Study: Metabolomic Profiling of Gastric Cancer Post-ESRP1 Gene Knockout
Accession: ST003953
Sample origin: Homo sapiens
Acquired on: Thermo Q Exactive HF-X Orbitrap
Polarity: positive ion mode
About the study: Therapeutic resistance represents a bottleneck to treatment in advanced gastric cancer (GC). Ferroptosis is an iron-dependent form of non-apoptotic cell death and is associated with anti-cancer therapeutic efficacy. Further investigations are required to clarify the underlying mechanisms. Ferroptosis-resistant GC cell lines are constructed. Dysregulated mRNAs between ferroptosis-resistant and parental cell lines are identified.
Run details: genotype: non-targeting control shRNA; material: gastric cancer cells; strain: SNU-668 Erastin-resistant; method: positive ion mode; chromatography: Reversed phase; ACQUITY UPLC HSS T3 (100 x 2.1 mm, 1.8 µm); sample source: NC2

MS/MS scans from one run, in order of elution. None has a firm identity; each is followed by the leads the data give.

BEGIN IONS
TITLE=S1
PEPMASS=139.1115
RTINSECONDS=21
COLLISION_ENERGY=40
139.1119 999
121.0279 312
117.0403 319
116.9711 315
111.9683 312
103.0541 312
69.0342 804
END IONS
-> Composition C9H15O+; not identified further.

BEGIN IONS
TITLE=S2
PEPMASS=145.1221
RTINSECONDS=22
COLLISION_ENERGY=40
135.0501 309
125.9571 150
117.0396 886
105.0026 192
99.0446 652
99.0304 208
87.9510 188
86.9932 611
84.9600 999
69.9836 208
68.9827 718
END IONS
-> C8H17O2+; most likely C8H16O2 as [M+H]+. No structure assigned. Some main peaks are unassigned, so the spectrum may be mixed. The spectrum may be mixed.

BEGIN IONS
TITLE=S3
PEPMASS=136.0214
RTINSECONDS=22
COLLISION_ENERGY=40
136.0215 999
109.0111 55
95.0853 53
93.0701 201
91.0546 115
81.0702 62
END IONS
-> Ion formula probably C7H6NS+. This spectrum alone may not be enough to confirm it. The spectrum may be mixed.

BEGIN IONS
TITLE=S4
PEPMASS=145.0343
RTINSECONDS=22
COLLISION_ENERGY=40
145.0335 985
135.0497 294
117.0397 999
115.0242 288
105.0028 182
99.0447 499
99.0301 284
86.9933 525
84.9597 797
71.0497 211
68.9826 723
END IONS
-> Losses from the precursor: CO to 117.0397. Small ions: 71.0497 C4H7O+. No formula scored well. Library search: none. The spectrum may be mixed.

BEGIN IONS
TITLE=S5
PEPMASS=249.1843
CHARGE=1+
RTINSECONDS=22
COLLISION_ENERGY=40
249.1850 104 precursor
209.1465 38
176.1199 130 C12H16O+•
162.0982 97
161.1269 50
161.0960 999 C11H13O+
160.1231 73
150.0677 106 C9H10O2+•
133.0655 152 C9H9O+
118.0768 174 C9H10+•
117.0694 77 C9H9+
END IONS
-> C16H25O2+; most likely C16H24O2 as [M+H]+. No structure assigned. Confidence 0.76.

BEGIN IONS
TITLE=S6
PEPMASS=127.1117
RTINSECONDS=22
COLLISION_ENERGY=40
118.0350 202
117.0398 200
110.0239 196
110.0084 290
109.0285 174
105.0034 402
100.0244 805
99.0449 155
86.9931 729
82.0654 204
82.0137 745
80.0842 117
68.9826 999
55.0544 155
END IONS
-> Ion formula probably C8H15O+. This ion alone may not settle the call. Some main peaks are unassigned, so the spectrum may be mixed. The spectrum may be mixed.

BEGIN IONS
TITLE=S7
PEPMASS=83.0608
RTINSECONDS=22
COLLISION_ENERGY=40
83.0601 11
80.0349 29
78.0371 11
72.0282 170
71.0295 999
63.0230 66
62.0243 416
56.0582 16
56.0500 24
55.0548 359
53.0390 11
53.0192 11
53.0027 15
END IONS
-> Small ions: 55.0548 C4H7+. No formula scored well. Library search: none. The spectrum may be mixed.

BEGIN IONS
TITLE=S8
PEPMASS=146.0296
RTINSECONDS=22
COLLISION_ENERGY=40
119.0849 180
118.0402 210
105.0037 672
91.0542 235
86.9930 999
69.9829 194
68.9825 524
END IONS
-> Likely magnesium adduct ion: MgC3H8NO4+. Confidence 0.61.

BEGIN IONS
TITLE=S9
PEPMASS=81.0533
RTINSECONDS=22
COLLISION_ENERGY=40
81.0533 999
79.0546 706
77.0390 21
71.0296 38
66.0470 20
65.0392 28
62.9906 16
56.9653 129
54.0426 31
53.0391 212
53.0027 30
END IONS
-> No formula scored well. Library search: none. The spectrum may be mixed.

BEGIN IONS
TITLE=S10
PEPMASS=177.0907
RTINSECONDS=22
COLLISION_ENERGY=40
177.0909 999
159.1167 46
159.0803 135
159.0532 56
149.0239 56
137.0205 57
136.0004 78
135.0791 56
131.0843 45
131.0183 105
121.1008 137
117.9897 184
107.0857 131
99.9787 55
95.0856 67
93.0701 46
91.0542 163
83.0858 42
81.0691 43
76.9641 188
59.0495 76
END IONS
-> Composition C11H13O2+; not identified further.

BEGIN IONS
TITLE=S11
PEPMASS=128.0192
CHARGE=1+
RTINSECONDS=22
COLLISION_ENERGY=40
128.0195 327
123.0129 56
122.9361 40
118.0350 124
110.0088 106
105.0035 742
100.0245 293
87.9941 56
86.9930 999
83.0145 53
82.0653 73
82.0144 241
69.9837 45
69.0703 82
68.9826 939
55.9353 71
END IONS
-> Likely magnesium adduct ion: MgC3H6NO3+. Confidence 0.82.

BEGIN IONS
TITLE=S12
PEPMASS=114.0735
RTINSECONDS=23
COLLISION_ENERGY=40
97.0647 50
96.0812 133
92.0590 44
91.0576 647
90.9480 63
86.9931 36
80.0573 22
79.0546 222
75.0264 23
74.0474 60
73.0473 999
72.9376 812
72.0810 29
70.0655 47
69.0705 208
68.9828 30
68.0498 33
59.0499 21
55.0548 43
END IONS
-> No formula scored well. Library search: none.

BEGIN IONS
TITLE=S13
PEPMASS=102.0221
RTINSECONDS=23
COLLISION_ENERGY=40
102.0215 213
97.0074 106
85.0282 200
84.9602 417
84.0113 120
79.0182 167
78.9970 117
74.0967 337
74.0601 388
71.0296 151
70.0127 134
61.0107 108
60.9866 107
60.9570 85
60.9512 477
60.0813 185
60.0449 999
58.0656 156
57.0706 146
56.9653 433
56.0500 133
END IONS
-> Losses from the precursor: C2H7N to 56.9653. No formula scored well. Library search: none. The spectrum may be mixed.

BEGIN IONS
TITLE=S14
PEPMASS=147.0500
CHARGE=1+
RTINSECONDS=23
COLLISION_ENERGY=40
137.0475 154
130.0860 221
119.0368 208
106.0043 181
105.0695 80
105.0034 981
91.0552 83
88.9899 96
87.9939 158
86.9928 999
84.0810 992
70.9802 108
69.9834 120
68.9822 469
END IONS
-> Likely magnesium adduct ion: MgC4H11O4+. Confidence 0.54.

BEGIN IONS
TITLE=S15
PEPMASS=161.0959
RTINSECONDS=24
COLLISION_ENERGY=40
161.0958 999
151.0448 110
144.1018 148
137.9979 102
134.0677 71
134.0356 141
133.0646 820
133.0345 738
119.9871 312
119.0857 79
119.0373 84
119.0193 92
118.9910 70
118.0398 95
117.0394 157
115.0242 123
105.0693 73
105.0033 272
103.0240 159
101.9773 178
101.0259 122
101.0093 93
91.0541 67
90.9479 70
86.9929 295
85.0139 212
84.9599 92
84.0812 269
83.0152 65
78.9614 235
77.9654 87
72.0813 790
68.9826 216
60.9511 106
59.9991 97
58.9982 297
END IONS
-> Losses from the precursor: C2H4 to 133.0646. Small ions: 119.0857 C9H11+, 118.0398 C6H4N3+, 91.0541 C7H7+, 84.0812 C5H10N+. Often a marker: 84.0812 (lysine or pipecolate immonium); isomers are possible. No formula scored well. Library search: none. The spectrum may be mixed.

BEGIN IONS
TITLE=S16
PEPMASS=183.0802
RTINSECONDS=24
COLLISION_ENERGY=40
183.0799 219 precursor
162.9940 21
160.0470 11
159.9685 17
141.9587 50
134.9982 18
131.9745 12
116.9884 12
113.9638 170
106.0370 57
105.0336 999 C7H5O+
100.0242 19
97.9685 46
95.0494 37
82.0139 11
77.0390 62 C6H5+
72.9374 30
56.9424 40
53.0391 15
END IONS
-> [M+H]+ of C13H10O; a weak lead is Benzophenone, O=C(c1ccccc1)c1ccccc1 or something close to it. Confidence 0.68.
Chance of each structure for C13H10O [M+H]+: Benzophenone, O=C(c1ccccc1)c1ccccc1, p=48% | other, p=52%
